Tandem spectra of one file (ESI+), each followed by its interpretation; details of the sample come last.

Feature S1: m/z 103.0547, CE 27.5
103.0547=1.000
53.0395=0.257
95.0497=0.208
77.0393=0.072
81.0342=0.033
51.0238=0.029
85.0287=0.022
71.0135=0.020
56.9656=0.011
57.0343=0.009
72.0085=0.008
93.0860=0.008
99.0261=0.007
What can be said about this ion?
By mass alone: 77.0393 C6H5+.

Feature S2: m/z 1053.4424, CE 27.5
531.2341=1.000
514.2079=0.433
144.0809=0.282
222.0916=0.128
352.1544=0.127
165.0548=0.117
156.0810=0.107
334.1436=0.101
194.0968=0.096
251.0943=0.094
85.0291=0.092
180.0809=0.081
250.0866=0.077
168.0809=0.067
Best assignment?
By mass alone: 156.0810 C11H10N+, 144.0809 C10H10N+, 85.0291 C4H5O2+.

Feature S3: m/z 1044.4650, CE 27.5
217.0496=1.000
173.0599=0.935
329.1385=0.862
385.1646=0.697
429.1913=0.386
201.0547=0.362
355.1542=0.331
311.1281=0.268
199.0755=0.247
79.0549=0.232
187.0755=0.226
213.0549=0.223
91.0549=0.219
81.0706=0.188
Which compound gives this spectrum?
By mass alone: 91.0549 C7H7+, 81.0706 C6H9+, 79.0549 C6H7+. Commonly read as 91.0549 (benzyl or tropylium), though other structures fit.

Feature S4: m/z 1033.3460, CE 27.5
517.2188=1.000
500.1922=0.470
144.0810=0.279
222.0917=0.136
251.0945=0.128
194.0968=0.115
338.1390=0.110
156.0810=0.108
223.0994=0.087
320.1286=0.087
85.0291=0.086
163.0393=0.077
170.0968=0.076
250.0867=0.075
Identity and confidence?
By mass alone: 170.0968 C12H12N+, 156.0810 C11H10N+, 144.0810 C10H10N+, 85.0291 C4H5O2+.

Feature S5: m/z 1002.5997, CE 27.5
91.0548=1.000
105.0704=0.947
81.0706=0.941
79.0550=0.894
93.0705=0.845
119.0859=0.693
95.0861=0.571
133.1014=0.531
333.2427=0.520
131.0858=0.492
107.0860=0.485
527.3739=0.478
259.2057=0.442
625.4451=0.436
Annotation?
Ion formula probably C51H88NO18+.
Fragment ions: 79.0550: C6H7+ | 81.0706: C6H9+ | 91.0548: C7H7+ | 93.0705: C7H9+ | 95.0861: C7H11+ | 105.0704: C8H9+ | 107.0860: C8H11+ | 119.0859: C9H11+ | 131.0858: C10H11+ | 133.1014: C10H13+ | 259.2057: C18H27O+ | 333.2427: C21H33O3+

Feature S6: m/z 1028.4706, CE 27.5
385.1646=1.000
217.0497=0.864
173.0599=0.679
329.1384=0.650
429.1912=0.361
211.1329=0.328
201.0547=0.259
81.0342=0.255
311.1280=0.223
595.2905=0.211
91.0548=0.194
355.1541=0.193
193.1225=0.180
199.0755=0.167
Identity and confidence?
By mass alone: 91.0548 C7H7+, 81.0342 C5H5O+. Commonly read as 91.0548 (benzyl or tropylium), though other structures fit.

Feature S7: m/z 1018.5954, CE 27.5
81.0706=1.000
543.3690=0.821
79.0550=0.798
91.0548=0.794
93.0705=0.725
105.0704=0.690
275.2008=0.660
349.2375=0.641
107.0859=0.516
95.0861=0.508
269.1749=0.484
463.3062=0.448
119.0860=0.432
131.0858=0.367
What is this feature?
Ion formula probably C51H88NO19+.
Fragment ions: 79.0550: C6H7+ | 81.0706: C6H9+ | 91.0548: C7H7+ | 93.0705: C7H9+ | 95.0861: C7H11+ | 105.0704: C8H9+ | 107.0859: C8H11+ | 119.0860: C9H11+ | 131.0858: C10H11+ | 269.1749: C15H25O4+ | 275.2008: C18H27O2+ | 349.2375: C21H33O4+ | 463.3062: C27H43O6+

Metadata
Source given for the study: Nyssa sinensis
Instrument: Q Exactive
Project: Reference metabolome of Nyssa sinensis, several tissues, redundant spectra removed
